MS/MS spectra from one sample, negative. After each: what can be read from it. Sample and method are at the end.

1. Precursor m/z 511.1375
Top (>70%): m/z 227.108 [C15H15O2-]
Mid (10-30%): m/z 61.988, 136.053 [C8H8O2-•]
Low (<10%): m/z 59.014 [C2H3O2-], 71.014, 89.025, 228.111
Best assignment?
Tentative composition C24H28ClO10-. Confidence 0.85. Energy setting: 27.5.

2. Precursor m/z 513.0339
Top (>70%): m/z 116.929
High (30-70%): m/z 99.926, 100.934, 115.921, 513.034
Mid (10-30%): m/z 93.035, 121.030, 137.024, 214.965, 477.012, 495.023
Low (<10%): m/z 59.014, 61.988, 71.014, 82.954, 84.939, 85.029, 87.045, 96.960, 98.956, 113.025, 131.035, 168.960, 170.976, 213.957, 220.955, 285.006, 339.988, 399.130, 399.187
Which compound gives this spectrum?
Neutral losses: H2O to 495.023, 2 H2O to 477.012. Small ions: 113.025 C5H5O3-, 93.035 C6H5O-, 71.014 C3H3O2-, 59.014 C2H3O2-. Energy setting: 27.5.

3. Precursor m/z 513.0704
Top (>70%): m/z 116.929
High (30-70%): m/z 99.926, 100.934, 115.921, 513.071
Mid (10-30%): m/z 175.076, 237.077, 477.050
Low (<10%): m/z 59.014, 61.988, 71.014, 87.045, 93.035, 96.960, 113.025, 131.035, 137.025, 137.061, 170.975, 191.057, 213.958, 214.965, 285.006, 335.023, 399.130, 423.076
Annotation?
Neutral losses: 2 H2O to 477.050. Small ions: 93.035 C6H5O-, 71.014 C3H3O2-, 59.014 C2H3O2-. Energy setting: 27.5.

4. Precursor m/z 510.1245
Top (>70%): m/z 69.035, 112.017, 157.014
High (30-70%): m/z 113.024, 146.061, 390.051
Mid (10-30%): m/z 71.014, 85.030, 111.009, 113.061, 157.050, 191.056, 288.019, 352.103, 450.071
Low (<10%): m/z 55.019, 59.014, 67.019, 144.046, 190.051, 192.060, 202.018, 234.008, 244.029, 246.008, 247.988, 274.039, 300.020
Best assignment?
Small ions: 157.014 C6H5O5-, 113.061 C6H9O2-, 113.024 C5H5O3-, 111.009 C5H3O3-, 85.030 C4H5O2-, 71.014 C3H3O2-, 69.035 C4H5O-, 67.019 C4H3O-, 59.014 C2H3O2-. Often a marker: 113.024 (hexuronic acid or hexose fragment); isomers are possible. Energy setting: 27.5.

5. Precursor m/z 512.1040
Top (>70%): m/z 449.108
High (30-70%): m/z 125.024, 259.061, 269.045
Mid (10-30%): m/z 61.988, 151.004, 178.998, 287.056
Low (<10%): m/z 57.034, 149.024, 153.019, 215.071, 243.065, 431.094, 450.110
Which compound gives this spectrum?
Ranked ion formulas (unconfirmed): C21H22NO14-, score 0.88. Under C21H22NO14-: fragments: 287.056 C15H11O6-, 269.045 C15H9O5-, 259.061 C14H11O5-, 153.019 C7H5O4-, 149.024 C8H5O3-, 125.024 C6H5O3-. Energy setting: 27.5.

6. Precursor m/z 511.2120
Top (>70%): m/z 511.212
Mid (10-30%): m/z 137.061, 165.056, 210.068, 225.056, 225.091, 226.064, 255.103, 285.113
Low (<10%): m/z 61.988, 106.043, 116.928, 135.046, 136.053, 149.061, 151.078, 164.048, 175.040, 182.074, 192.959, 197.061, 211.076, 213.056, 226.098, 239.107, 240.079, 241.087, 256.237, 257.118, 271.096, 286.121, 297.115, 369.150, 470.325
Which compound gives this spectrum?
The ion at 255.103 would be the monomer if this is a proton-bound dimer. Ranked ion formulas (unconfirmed): C24H35N2O8S-, score 0.59. If right, neutral C24H36N2O8S, [M-H]-. Under C24H35N2O8S-: main product ions: 369.150 C17H25N2O5S-, 271.096 C8H19N2O6S-, 165.056 C9H9O3-, 149.061 C9H9O2-, 137.061 C8H9O2-, 135.046 C8H7O2-. Energy setting: 27.5.

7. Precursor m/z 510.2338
Top (>70%): m/z 59.014 [C2H3O2-]
High (30-70%): m/z 61.988, 450.213 [C23H32NO8-]
Mid (10-30%): m/z 447.092
Low (<10%): m/z 57.034, 89.024, 112.017, 127.040 [C6H7O3-], 191.056, 300.027, 314.043, 510.230 [precursor]
Best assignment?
Tentative composition C25H36NO10-. Confidence 0.55. Energy setting: 27.5.

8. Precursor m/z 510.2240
Top (>70%): m/z 135.045 [C8H7O2-]
High (30-70%): m/z 374.172 [C19H24N3O5-], 510.224 [precursor]
Mid (10-30%): m/z 331.166 [C18H23N2O4-], 348.192 [C18H26N3O4-]
Low (<10%): m/z 59.014 [C2H3O2-], 61.988, 134.037, 161.024 [C9H5O3-], 255.029, 284.033, 332.162, 447.092
Annotation?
Tentative composition C27H32N3O7-. Confidence 0.81. Energy setting: 27.5.

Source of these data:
Study organism: Stemona japonica
MS platform: Q Exactive
Study: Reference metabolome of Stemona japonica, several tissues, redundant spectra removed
